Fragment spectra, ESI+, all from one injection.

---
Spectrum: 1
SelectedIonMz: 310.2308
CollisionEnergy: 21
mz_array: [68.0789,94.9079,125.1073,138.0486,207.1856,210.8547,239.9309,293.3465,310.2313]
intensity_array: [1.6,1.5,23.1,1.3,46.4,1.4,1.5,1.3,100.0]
assignment: [null,null,"C7H13N2+",null,"C13H23N2+",null,null,null,"C17H32N3S+ precursor"]
Assignment: Tentatively N,N'-dicyclohexylthiomorpholine-4-carboximidamide, C1CCC(N=C(NC2CCCCC2)N2CCSCC2)CC1 (C17H31N3S, [M+H]+). This scan alone may not settle the call. Estimated probability 0.52. tR 13.5 min.
Candidates for C17H31N3S [M+H]+, with the chance of each: N,N'-dicyclohexylthiomorpholine-4-carboximidamide, C1CCC(N=C(NC2CCCCC2)N2CCSCC2)CC1, p=52%; not listed, p=48%

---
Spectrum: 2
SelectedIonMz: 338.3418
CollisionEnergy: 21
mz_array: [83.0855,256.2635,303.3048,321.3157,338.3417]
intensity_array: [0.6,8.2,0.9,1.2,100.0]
assignment: ["C6H11+","C16H34NO+","C22H39+","C22H41O+","C22H44NO+ precursor"]
Assignment: Likely formula C22H43NO ([M+H]+, ion C22H44NO+). Estimated probability 0.75. tR 13.5 min.
Candidates for C22H43NO [M+H]+, with the chance of each: N-cyclohexylhexadecanamide, CCCCCCCCCCCCCCCC(=O)NC1CCCCC1, p=11%; not listed, p=89%

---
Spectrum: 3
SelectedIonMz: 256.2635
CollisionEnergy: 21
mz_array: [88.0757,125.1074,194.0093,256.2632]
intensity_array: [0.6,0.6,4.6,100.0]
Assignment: The ion is C16H34NO+. Possibly formed in the source. tR 13.6 min.

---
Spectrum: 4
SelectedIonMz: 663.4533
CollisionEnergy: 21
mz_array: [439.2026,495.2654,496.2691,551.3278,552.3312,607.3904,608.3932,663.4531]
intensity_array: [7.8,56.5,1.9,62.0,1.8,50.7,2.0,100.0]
assignment: ["C26H32O4P+","C30H40O4P+",null,"C34H48O4P+",null,"C38H56O4P+",null,"C42H64O4P+ precursor"]
Assignment: [M+H]+ of C42H63O4P, probably Tris(2,4-di-tert-butylphenyl)phosphate, CC(C)(C)c1ccc(OP(=O)(Oc2ccc(C(C)(C)C)cc2C(C)(C)C)Oc2ccc(C(C)(C)C)cc2C(C)(C)C)c(C(C)(C)C)c1. Class: Organic phosphoric acids and derivatives. Estimated probability 0.81. tR 13.5 min.
Candidates for C42H63O4P [M+H]+, with the chance of each: Tris(2,4-di-tert-butylphenyl)phosphate, CC(C)(C)c1ccc(OP(=O)(Oc2ccc(C(C)(C)C)cc2C(C)(C)C)Oc2ccc(C(C)(C)C)cc2C(C)(C)C)c(C(C)(C)C)c1, p=81%; not listed, p=19%

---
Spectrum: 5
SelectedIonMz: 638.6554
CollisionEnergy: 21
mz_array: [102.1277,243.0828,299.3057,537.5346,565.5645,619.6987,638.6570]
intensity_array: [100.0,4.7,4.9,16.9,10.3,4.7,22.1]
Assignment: Candidate ion formulas, none certain: C40H84N3O2+ (score 0.33, explains 68%). tR 13.6 min.

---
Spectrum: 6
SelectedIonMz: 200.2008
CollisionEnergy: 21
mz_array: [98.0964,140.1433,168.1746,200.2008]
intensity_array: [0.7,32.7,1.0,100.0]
assignment: [null,"C9H18N+",null,"C12H26NO+ precursor"]
Assignment: Likely formula C12H25NO ([M+H]+, ion C12H26NO+). Estimated probability 0.88. tR 13.5 min.

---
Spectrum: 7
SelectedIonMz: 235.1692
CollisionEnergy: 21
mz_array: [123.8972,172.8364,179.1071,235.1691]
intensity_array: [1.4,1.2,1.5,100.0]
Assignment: Best ion formula, uncertain: C15H23O2+. tR 13.5 min.

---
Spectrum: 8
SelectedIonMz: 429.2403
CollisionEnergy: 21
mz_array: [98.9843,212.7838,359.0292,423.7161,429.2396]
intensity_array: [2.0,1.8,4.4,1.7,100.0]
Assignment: Reads as siloxane background ion. This scan alone may not settle the call. Estimated probability 0.93. tR 13.7 min.

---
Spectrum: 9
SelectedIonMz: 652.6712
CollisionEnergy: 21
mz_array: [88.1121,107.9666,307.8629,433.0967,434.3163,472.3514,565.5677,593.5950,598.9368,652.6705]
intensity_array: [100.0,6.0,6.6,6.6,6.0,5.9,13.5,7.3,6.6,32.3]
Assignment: Candidate ion formulas, none certain: C41H86N3O2+ (score 0.24, explains 40%). tR 13.6 min.

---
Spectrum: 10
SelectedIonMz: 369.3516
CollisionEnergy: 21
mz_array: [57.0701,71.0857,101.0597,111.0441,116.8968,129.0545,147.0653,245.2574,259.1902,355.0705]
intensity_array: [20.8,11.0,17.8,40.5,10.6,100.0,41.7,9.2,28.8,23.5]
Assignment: The ion is C27H45+. Possibly formed in the source. Some main peaks are unassigned, so the spectrum may be mixed. tR 13.7 min.

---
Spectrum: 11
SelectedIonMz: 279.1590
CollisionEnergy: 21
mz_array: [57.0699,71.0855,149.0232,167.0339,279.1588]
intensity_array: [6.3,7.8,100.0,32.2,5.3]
assignment: ["C4H9+","C5H11+","C8H5O3+","C8H7O4+","C16H23O4+ precursor"]
Assignment: Tentatively MEHP, CCCCC(CC)COC(=O)c1ccccc1C(=O)O (C16H22O4, [M+H]+). Class: Benzene and substituted derivatives. Estimated probability 0.67. tR 13.6 min.
Candidates for C16H22O4 [M+H]+, with the chance of each: MEHP, CCCCC(CC)COC(=O)c1ccccc1C(=O)O, p=67%; Octyl hydrogen phthalate, CCCCCCCCOC(=O)c1ccccc1C(=O)O, p=4%; not listed, p=29%

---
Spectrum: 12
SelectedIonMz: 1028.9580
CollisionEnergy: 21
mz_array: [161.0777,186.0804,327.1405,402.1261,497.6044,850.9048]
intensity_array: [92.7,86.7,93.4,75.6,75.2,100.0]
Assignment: Best ion formula, uncertain: C66H126NO6+. tR 13.5 min.

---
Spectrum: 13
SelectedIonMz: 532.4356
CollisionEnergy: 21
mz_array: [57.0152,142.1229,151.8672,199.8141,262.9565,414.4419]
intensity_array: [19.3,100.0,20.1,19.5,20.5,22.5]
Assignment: Candidate ion formulas, none certain: C33H58NO4+ (score 0.28, explains 31%). The spectrum may be mixed. tR 13.6 min.

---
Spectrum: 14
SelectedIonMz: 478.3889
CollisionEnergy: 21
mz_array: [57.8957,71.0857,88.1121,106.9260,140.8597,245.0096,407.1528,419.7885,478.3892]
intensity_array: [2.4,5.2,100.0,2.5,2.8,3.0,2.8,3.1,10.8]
assignment: [null,"C5H11+","C5H14N+",null,null,null,null,null,"C29H52NO4+ precursor"]
Assignment: Best ion formula, uncertain: C29H52NO4+. Class: Steroids and steroid derivatives. Estimated probability 0.51. tR 13.5 min.

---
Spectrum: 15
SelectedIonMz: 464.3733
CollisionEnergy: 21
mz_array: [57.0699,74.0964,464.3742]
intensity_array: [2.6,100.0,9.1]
assignment: [null,"C4H12N+","C28H50NO4+ precursor"]
Assignment: Best ion formula, uncertain: C28H50NO4+. Estimated probability 0.71. tR 13.6 min.

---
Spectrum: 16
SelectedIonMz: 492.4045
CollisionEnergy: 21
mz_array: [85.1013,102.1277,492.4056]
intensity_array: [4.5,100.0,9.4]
assignment: ["C6H13+","C6H16N+","C30H54NO4+ precursor"]
Assignment: Tentatively CCCCCCNC(=O)CCC(C)C1CCC2C3C(O)CC4CC(O)CCC4(C)C3CC(O)C12C (C30H53NO4, [M+H]+). Estimated probability 0.51. tR 13.7 min.
Candidates for C30H53NO4 [M+H]+, with the chance of each: CCCCCCNC(=O)CCC(C)C1CCC2C3C(O)CC4CC(O)CCC4(C)C3CC(O)C12C, p=51%; CCCCCCNC(=O)CCC(C)C1CCC2C3C(O)C(O)C4CC(O)CCC4(C)C3CCC12C (in silico), p=4%; not listed, p=45%

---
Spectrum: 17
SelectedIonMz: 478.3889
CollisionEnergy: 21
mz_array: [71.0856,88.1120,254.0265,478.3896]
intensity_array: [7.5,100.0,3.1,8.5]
assignment: ["C5H11+","C5H14N+",null,"C29H52NO4+ precursor"]
Assignment: Best ion formula, uncertain: C29H52NO4+. Class: Steroids and steroid derivatives. Estimated probability 0.65. tR 13.7 min.

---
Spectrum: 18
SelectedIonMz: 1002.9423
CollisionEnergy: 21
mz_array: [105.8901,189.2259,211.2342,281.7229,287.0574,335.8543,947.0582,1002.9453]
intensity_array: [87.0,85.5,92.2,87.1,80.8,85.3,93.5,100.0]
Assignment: Best ion formula, uncertain: C64H124NO6+. This scan alone may not settle the call. Some main peaks are unassigned, so the spectrum may be mixed. tR 13.5 min.

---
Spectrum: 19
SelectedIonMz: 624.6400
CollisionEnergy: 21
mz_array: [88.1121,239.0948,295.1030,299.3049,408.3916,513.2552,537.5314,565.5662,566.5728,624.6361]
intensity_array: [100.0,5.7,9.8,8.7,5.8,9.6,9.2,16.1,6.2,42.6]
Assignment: Losses from the precursor: C3H9N to 565.5662. Candidate ion formulas, none certain: C39H82N3O2+ (score 0.18, explains 41%). tR 13.6 min.

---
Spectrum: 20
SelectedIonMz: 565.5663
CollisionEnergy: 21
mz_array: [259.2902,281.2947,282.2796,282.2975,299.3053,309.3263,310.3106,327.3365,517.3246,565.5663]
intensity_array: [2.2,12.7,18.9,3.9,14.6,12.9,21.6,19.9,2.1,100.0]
assignment: [null,"C18H37N2+","C18H36NO+",null,"C18H39N2O+","C20H41N2+","C20H40NO+","C20H43N2O+",null,"C36H73N2O2+ precursor"]
Assignment: [M+H]+ of C36H72N2O2; probably N-[2-(hexadecanoylamino)ethyl]octadecanamide, CCCCCCCCCCCCCCCCCC(=O)NCCNC(=O)CCCCCCCCCCCCCCC or a near isomer. Estimated probability 0.72. tR 13.7 min.
Candidates for C36H72N2O2 [M+H]+, with the chance of each: N-[2-(hexadecanoylamino)ethyl]octadecanamide, CCCCCCCCCCCCCCCCCC(=O)NCCNC(=O)CCCCCCCCCCCCCCC, p=72%; not listed, p=28%

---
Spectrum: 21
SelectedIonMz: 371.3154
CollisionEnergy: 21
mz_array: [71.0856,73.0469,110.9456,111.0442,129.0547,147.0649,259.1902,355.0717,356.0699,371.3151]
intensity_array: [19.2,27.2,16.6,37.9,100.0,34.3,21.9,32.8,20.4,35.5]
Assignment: The ion is C22H43O4+. This scan alone may not settle the call. tR 13.6 min.

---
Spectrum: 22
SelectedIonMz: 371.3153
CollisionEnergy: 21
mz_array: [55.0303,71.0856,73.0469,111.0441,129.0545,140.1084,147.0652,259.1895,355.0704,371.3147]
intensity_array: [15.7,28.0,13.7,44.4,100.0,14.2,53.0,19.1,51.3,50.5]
assignment: [null,"C5H11+",null,"C6H7O2+","C6H9O3+",null,"C6H11O4+","C14H27O4+ from *OC(=O)CCCCC(=O)OCC(CC)CCCC",null,"C22H43O4+ precursor"]
Assignment: [M+H]+ of C22H42O4, probably Di(2-ethylhexyl) adipate, CCCCC(CC)COC(=O)CCCCC(=O)OCC(CC)CCCC. Class: Fatty Acyls. Estimated probability 0.89. tR 13.5 min.
Candidates for C22H42O4 [M+H]+, with the chance of each: Di(2-ethylhexyl) adipate, CCCCC(CC)COC(=O)CCCCC(=O)OCC(CC)CCCC, p=89%; Dioctyl adipate, CCCCCCCCOC(=O)CCCCC(=O)OCCCCCCCC, p=3%; not listed, p=8%

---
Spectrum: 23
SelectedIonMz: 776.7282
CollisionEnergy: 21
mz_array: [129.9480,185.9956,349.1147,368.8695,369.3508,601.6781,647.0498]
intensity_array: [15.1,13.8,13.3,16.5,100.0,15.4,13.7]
assignment: [null,null,null,null,"C27H45+",null,null]
Assignment: Best ion formula, uncertain: C53H94NO2+. Estimated probability 0.63. tR 13.6 min.
Candidates for C53H90O2 [M+NH4]+, with the chance of each: CCCCCC=CCC=CCC=CCCCCCCCCCCC(=O)OC1CCC2(C)C(=CCC3C2CCC2(C)C(C(C)CCC(CC)C(C)C)CCC32)C1, p=12%; not listed, p=88%

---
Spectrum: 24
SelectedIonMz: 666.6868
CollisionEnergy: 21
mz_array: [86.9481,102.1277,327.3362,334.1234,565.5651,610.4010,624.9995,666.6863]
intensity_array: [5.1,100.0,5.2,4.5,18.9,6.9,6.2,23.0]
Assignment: Candidate ion formulas, none certain: C42H88N3O2+ (score 0.60, explains 72%). Assuming C42H88N3O2+: main product ions: 565.5651 C36H73N2O2+, 327.3362 C20H43N2O+, 102.1277 C6H16N+. tR 13.6 min.

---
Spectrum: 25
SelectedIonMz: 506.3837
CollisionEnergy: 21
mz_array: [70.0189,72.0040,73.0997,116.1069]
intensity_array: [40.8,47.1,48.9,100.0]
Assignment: Best ion formula, uncertain: C30H52NO5+. This scan alone may not settle the call. tR 13.4 min.

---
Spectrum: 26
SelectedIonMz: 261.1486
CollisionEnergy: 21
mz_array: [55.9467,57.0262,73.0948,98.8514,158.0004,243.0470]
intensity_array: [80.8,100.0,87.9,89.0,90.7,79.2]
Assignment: Best ion formula, uncertain: C16H21O3+. This scan alone may not settle the call. tR 13.6 min.

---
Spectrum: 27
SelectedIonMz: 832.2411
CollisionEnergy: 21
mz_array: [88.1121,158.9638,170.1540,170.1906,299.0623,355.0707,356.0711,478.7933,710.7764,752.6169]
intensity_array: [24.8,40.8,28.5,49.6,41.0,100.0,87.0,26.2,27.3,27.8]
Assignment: Reads as siloxane background ion. This scan alone may not settle the call. Estimated probability 0.93. tR 13.6 min.

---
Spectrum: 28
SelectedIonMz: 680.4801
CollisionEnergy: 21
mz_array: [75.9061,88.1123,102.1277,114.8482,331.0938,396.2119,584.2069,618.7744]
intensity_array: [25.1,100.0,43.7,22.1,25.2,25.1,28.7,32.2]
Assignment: The ion is C42H67NO4P+. Another ion of the same compound would help confirm this. tR 13.5 min.

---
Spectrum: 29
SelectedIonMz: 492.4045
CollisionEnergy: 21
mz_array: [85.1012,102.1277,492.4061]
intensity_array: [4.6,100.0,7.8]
assignment: ["C6H13+",null,"C30H54NO4+ precursor"]
Assignment: Best ion formula, uncertain: C30H54NO4+. Estimated probability 0.81. tR 13.5 min.

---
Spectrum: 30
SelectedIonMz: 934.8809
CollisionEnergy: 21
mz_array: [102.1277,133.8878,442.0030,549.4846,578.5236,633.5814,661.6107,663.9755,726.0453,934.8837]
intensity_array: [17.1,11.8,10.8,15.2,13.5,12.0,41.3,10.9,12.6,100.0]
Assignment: Best ion formula, uncertain: C59H116NO6+. tR 13.5 min.

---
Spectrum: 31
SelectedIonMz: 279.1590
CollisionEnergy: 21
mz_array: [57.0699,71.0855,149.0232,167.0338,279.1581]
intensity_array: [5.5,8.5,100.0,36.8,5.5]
assignment: ["C4H9+","C5H11+","C8H5O3+","C8H7O4+","C16H23O4+ precursor"]
Assignment: Tentatively MEHP, CCCCC(CC)COC(=O)c1ccccc1C(=O)O (C16H22O4, [M+H]+). Class: Benzene and substituted derivatives. Estimated probability 0.67. tR 13.7 min.
Candidates for C16H22O4 [M+H]+, with the chance of each: MEHP, CCCCC(CC)COC(=O)c1ccccc1C(=O)O, p=67%; Octyl hydrogen phthalate, CCCCCCCCOC(=O)c1ccccc1C(=O)O, p=4%; not listed, p=29%

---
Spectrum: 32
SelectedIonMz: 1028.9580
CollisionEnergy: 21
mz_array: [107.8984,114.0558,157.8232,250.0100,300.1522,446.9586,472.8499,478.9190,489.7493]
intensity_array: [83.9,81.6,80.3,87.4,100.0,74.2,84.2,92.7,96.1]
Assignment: Best ion formula, uncertain: C66H126NO6+. Some main peaks are unassigned, so the spectrum may be mixed. tR 13.6 min.

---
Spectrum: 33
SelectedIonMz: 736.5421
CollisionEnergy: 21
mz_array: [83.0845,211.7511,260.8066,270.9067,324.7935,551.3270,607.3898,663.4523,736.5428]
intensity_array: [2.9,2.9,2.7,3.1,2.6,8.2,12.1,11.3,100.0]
assignment: [null,null,null,null,null,"C39H44NaO+","C43H52NaO+","C47H60NaO+","C51H71NNaO+ precursor"]
Assignment: Best ion formula, uncertain: C51H71NNaO+. Estimated probability 0.53. tR 13.4 min.

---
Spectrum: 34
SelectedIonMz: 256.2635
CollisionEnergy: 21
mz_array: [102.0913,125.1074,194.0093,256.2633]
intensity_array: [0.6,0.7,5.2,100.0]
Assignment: The ion is C16H34NO+. Possibly formed in the source. tR 13.5 min.

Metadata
Species: Homo sapiens; human cytomegalovirus
Instrument: Thermo Orbitrap Exploris 240
Material: cultured primary fibroblast cells
Treatment: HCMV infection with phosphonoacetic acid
Dose: 100 ug/mL
Strain: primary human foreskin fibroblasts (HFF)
Time: 72 hours post infection
Method: positive mode, reversed phase C18
Project: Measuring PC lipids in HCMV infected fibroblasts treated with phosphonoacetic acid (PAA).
